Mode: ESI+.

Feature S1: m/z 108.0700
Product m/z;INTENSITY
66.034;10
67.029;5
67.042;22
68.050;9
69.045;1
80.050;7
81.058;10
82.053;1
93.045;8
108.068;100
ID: Low-mass fragments fit 80.050 C5H6N+, 68.050 C4H6N+, 67.029 C3H3N2+, 66.034 C4H4N+. tR 6.4 min.

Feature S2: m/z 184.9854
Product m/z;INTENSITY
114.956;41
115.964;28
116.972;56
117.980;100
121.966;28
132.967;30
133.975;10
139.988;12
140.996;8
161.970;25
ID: Reads as inorganic or metal-containing ion. tR 6.4 min.

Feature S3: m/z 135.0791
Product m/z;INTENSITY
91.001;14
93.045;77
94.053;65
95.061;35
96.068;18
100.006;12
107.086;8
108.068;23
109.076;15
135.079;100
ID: Losses from the precursor: HCN to 108.068. Low-mass fragments fit 107.086 C8H11+, 95.061 C5H7N2+. tR 6.4 min.

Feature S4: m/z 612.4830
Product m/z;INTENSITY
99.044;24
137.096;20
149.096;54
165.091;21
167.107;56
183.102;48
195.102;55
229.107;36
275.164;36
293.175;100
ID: Ion formula probably C35H66NO7+. tR 6.4 min.
Peak assignments: 293.175 C17H25O4+; 275.164 C17H23O3+; 229.107 C11H17O5+; 195.102 C11H15O3+; 183.102 C10H15O3+; 167.107 C10H15O2+; 165.091 C10H13O2+; 137.096 C9H13O+; 99.044 C5H7O2+

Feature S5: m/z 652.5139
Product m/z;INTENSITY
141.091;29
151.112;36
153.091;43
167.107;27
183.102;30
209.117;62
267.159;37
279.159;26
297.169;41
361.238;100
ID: C38H70NO7+; most likely C38H66O7 as [M+NH4]+. No structure assigned. tR 6.5 min.
Peak assignments: 297.169 C16H25O5+; 279.159 C16H23O4+; 267.159 C15H23O4+; 209.117 C12H17O3+; 183.102 C10H15O3+; 167.107 C10H15O2+; 153.091 C9H13O2+; 151.112 C10H15O+; 141.091 C8H13O2+

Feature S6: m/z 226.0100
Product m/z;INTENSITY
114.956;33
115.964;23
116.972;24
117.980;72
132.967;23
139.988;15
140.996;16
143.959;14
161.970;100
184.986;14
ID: Reads as inorganic or metal-containing ion. tR 6.5 min.

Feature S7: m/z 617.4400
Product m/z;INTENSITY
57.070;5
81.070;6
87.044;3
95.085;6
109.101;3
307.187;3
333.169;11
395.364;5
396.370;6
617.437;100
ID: Ion formula probably C35H62NaO7+. A better scan would help confirm this. tR 6.5 min.
Peak assignments: 617.437 C35H62NaO7+ precursor; 307.187 C16H28NaO4+; 109.101 C8H13+; 95.085 C7H11+; 87.044 C4H7O2+; 81.070 C6H9+; 57.070 C4H9+

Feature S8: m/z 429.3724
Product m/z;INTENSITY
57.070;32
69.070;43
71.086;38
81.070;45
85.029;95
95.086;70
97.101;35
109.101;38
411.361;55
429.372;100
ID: [M+H]+ of C29H48O2; a weak lead is CCC(CCC(C)C1CCC2C3C(=O)C=C4CC(O)CCC4(C)C3CCC12C)C(C)C or something close to it. Likely class: Steroids and steroid derivatives. tR 6.5 min.
Peak assignments: 429.372 C29H49O2+ precursor; 411.361 C29H47O+ (H2O lost); 109.101 C8H13+; 97.101 C7H13+; 95.086 C7H11+; 85.029 C4H5O2+; 81.070 C6H9+; 71.086 C5H11+; 69.070 C5H9+; 57.070 C4H9+
Structure candidates for C29H48O2 [M+H]+, most likely first: CCC(CCC(C)C1CCC2C3C(=O)C=C4CC(O)CCC4(C)C3CCC12C)C(C)C: 39%; Stigmastane-3,6-dione, CCC(CCC(C)C1CCC2C3CC(=O)C4CC(=O)CCC4(C)C3CCC12C)C(C)C: 8%; CCC(CCC(C)C1CCC2C3C(C=O)=C4CC(O)CCC4(C)C3CCC12C)C(C)C: 4%; CCC(CCC(C)C1CCC2C3C(=O)C(=O)C4CCCCC4(C)C3CCC12C)C(C)C: 3%; other: 46%

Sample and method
Organism: Homo sapiens
MS platform: Q Exactive
Extract: ethanol-water (9:1)
Method: C18 positive ESI, Q Exactive
Clinical group: healthy
Material: vagina
Data set: Amerindians UrbanizationGradient
Accession: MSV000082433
